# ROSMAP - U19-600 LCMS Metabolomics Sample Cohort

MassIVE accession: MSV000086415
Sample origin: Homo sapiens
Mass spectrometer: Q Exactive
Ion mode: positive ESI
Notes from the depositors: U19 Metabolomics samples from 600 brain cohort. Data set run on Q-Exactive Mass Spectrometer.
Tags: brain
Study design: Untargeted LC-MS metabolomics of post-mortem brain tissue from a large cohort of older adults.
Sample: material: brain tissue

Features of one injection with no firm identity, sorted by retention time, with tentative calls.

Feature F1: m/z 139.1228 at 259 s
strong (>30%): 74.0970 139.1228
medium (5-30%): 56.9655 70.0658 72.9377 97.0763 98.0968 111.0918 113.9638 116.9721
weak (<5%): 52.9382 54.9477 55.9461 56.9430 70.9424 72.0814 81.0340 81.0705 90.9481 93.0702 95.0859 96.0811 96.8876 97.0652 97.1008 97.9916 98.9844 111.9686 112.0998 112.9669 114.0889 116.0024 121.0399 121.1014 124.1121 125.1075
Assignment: Tentative composition C8H15N2+. The call may need more than this one scan.
Peak formulas, by exact mass: 139.1228 C8H15N2+ precursor; 125.1075 C7H13N2+ (CH2 lost); 111.0918 C6H11N2+ (C2H4 lost); 98.0968 C6H12N+ (C2H3N lost); 97.0763 C5H9N2+ (C3H6 lost); 96.0811 C6H10N+ (C2H5N lost); 95.0859 C7H11+ (CH4N2 lost); 93.0702 C7H9+ (CH6N2 lost); 81.0705 C6H9+ (C2H6N2 lost); 74.0970 C4H12N+ (C4H3N lost); 72.0814 C4H10N+ (C4H5N lost); 70.0658 C4H8N+ (C4H7N lost)

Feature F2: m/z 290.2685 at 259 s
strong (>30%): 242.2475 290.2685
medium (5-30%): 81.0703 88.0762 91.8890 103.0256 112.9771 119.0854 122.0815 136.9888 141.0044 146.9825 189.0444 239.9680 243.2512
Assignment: Likely formula C16H35NO3 ([M+H]+, ion C16H36NO3+).
Peak formulas, by exact mass: 290.2685 C16H36NO3+ precursor; 242.2475 C15H32NO+ (CH4O2 lost); 122.0815 C4H12NO3+; 119.0854 C9H11+; 88.0762 C4H10NO+; 81.0703 C6H9+

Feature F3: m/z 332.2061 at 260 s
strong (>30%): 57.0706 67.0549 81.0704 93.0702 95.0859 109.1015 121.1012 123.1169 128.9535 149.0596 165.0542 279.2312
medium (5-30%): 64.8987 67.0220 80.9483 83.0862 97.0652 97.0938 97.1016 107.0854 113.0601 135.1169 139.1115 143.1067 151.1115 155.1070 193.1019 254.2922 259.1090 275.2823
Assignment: Small ions: 155.1070 C9H15O2+, 143.1067 C8H15O2+, 139.1115 C9H15O+, 135.1169 C10H15+, 123.1169 C9H15+, 121.1012 C9H13+, 113.0601 C6H9O2+, 109.1015 C8H13+, 107.0854 C8H11+, 97.1016 C7H13+, 97.0652 C6H9O+, 95.0859 C7H11+, 93.0702 C7H9+, 81.0704 C6H9+.

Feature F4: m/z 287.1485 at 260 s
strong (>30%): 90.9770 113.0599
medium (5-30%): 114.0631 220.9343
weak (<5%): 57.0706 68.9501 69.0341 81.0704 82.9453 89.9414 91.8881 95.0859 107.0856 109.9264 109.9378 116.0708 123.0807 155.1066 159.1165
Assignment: Likely C=C(C)C(=O)OCCOCCOCCOC(=O)C(=C)C (C14H22O6, [M+H]+).
Peak formulas, by exact mass: 113.0599 C6H9O2+ (*CCOC(=O)C(=C)C); 69.0341 C4H5O+ (*C(=O)C(=C)C)
Ranked candidates for C14H22O6 [M+H]+: 0.71 C=C(C)C(=O)OCCOCCOCCOC(=O)C(=C)C; 0.29 none of these

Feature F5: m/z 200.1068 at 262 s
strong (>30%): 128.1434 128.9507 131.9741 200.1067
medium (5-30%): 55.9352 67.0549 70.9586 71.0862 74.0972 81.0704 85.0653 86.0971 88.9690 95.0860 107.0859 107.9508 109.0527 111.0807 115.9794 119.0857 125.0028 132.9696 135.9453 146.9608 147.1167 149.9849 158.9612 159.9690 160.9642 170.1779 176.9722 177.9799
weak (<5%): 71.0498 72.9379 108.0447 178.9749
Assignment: Tentative composition C13H14NO+. The call may need more than this one scan. Some main peaks are unassigned, so the spectrum may be mixed.

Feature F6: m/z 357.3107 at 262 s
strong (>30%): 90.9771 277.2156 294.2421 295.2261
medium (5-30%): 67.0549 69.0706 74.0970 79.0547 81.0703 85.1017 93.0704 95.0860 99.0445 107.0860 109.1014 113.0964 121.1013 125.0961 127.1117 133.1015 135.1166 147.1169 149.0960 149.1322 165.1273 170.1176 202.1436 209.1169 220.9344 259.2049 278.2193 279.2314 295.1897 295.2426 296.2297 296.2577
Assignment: Tentative composition C20H41N2O3+. Another ion of the same compound would help confirm this.

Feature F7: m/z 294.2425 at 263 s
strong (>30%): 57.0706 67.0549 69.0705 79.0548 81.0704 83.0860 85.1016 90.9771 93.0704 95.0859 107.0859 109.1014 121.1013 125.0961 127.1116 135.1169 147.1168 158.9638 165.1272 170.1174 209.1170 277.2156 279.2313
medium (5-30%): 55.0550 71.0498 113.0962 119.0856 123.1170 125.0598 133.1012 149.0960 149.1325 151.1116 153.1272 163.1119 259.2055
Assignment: Tentative composition C18H32NO2+.
Peak formulas, by exact mass: 259.2055 C18H27O+ (H2O + NH3 lost); 170.1174 C9H16NO2+; 165.1272 C11H17O+; 163.1119 C11H15O+; 153.1272 C10H17O+; 151.1116 C10H15O+; 149.1325 C11H17+; 149.0960 C10H13O+; 147.1168 C11H15+; 135.1169 C10H15+; 133.1012 C10H13+; 127.1116 C8H15O+; 125.0961 C8H13O+; 125.0598 C7H9O2+; 123.1170 C9H15+; 121.1013 C9H13+; 119.0856 C9H11+; 113.0962 C7H13O+; 109.1014 C8H13+; 107.0859 C8H11+; 95.0859 C7H11+; 93.0704 C7H9+; 85.1016 C6H13+; 83.0860 C6H11+; 81.0704 C6H9+; 79.0548 C6H7+; 71.0498 C4H7O+; 69.0705 C5H9+; 67.0549 C5H7+; 57.0706 C4H9+; 55.0550 C4H7+

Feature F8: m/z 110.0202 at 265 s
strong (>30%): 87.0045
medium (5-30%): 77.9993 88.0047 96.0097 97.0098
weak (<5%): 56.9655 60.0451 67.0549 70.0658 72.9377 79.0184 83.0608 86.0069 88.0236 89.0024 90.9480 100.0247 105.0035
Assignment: Reads as magnesium adduct ion (MgC2H4N3O+). A better scan would help confirm this.

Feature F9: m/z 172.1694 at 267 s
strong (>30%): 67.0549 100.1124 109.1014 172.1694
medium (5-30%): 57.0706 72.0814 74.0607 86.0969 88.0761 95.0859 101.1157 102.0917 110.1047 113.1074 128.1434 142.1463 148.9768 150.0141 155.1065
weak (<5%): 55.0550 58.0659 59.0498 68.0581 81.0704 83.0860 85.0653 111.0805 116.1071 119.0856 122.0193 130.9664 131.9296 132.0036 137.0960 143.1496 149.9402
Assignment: Likely formula C10H21NO ([M+H]+, ion C10H22NO+).
Peak formulas, by exact mass: 172.1694 C10H22NO+ precursor; 128.1434 C8H18N+ (C2H4O lost); 109.1014 C8H13+ (C2H9NO lost); 102.0917 C5H12NO+ (C5H10 lost); 100.1124 C6H14N+ (C4H8O lost); 95.0859 C7H11+ (C3H11NO lost); 88.0761 C4H10NO+ (C6H12 lost); 86.0969 C5H12N+ (C5H10O lost); 83.0860 C6H11+ (C4H11NO lost); 81.0704 C6H9+ (C4H13NO lost); 74.0607 C3H8NO+ (C7H14 lost); 72.0814 C4H10N+; 67.0549 C5H7+; 58.0659 C3H8N+; 57.0706 C4H9+

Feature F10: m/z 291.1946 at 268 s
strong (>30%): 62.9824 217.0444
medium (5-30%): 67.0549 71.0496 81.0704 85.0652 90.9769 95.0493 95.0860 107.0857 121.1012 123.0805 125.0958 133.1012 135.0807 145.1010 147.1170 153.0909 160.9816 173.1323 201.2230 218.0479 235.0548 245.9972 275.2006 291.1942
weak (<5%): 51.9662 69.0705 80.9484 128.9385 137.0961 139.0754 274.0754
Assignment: Ion formula C18H27O3+; adduct and structure open. A better scan would help confirm this.

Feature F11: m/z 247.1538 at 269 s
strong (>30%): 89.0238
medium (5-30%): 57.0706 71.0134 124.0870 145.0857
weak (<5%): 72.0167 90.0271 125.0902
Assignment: [M+H]+ of C12H22O5; best candidate, uncertain: dibutyl (s)-malate, CCCCOC(=O)CC(O)C(=O)OCCCC. Likely class: Hydroxy acids and derivatives.
Peak formulas, by exact mass: 145.0857 C7H13O3+; 89.0238 C3H5O3+; 71.0134 C3H3O2+; 57.0706 C4H9+
Ranked candidates for C12H22O5 [M+H]+: 0.67 dibutyl (s)-malate, CCCCOC(=O)CC(O)C(=O)OCCCC; 0.33 none of these

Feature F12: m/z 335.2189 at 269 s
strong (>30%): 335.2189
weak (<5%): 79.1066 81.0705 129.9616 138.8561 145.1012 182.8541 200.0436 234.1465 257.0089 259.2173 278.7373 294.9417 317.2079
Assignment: Ion formula C18H32NaO4+; adduct and structure open. Another ion of the same compound would help confirm this.

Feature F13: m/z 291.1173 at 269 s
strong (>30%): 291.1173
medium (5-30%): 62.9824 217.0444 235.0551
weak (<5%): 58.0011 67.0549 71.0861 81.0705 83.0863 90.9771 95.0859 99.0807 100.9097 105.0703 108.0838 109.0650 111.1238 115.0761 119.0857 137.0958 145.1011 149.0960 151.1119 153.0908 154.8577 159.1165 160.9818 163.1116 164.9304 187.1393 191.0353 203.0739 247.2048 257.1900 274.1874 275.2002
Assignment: Mass differences fit C4H8 to 235.0551. Small ions: 163.1116 C11H15O+, 151.1119 C10H15O+, 149.0960 C10H13O+, 145.1011 C11H13+, 119.0857 C9H11+, 109.0650 C7H9O+, 105.0703 C8H9+, 99.0807 C6H11O+, 95.0859 C7H11+, 81.0705 C6H9+, 71.0861 C5H11+.

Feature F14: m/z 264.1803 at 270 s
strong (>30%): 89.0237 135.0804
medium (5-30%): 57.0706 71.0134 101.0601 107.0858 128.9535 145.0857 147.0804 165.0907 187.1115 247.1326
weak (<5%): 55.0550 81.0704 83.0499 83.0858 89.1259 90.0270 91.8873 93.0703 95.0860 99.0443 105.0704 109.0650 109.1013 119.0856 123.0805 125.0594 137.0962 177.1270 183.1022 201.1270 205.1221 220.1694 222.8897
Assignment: [M+NH4]+ of C12H22O5; best candidate, uncertain: dibutyl (s)-malate, CCCCOC(=O)CC(O)C(=O)OCCCC.
Peak formulas, by exact mass: 165.0907 C10H13O2+ (C2H13NO3 lost); 147.0804 C10H11O+; 145.0857 C7H13O3+; 137.0962 C9H13O+; 135.0804 C9H11O+; 107.0858 C8H11+; 101.0601 C5H9O2+; 99.0443 C5H7O2+; 89.0237 C3H5O3+; 71.0134 C3H3O2+; 57.0706 C4H9+
Ranked candidates for C12H22O5 [M+NH4]+: 0.68 dibutyl (s)-malate, CCCCOC(=O)CC(O)C(=O)OCCCC; 0.32 none of these

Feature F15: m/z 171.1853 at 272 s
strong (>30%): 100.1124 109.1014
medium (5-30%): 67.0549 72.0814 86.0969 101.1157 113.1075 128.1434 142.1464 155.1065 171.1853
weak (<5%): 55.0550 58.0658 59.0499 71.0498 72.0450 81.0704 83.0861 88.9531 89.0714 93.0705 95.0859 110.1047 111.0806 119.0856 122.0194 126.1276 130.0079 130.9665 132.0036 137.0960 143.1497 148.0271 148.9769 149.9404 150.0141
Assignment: Likely formula C10H22N2 ([M+H]+, ion C10H23N2+).
Peak formulas, by exact mass: 171.1853 C10H23N2+ precursor; 128.1434 C8H18N+ (C2H5N lost); 113.1075 C6H13N2+ (C4H10 lost); 100.1124 C6H14N+ (C4H9N lost); 86.0969 C5H12N+ (C5H11N lost); 83.0861 C6H11+ (C4H12N2 lost); 72.0814 C4H10N+ (C6H13N lost); 67.0549 C5H7+

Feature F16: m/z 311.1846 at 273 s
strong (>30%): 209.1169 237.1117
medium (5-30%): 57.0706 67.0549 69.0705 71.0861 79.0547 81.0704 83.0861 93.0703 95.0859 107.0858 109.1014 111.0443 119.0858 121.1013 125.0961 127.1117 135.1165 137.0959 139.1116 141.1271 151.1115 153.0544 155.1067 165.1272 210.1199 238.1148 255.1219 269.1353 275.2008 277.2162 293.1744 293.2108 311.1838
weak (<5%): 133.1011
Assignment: Likely formula C17H26O5 ([M+H]+, ion C17H27O5+).
Peak formulas, by exact mass: 311.1838 C17H27O5+ precursor; 293.1744 C17H25O4+ (H2O lost); 237.1117 C13H17O4+ (C4H10O lost); 209.1169 C12H17O3+; 165.1272 C11H17O+; 155.1067 C9H15O2+; 153.0544 C8H9O3+; 151.1115 C10H15O+; 141.1271 C9H17O+; 139.1116 C9H15O+; 137.0959 C9H13O+; 135.1165 C10H15+; 133.1011 C10H13+; 127.1117 C8H15O+; 125.0961 C8H13O+; 121.1013 C9H13+; 119.0858 C9H11+; 111.0443 C6H7O2+; 109.1014 C8H13+; 107.0858 C8H11+; 95.0859 C7H11+; 93.0703 C7H9+; 83.0861 C6H11+; 81.0704 C6H9+; 79.0547 C6H7+; 71.0861 C5H11+; 69.0705 C5H9+; 67.0549 C5H7+; 57.0706 C4H9+
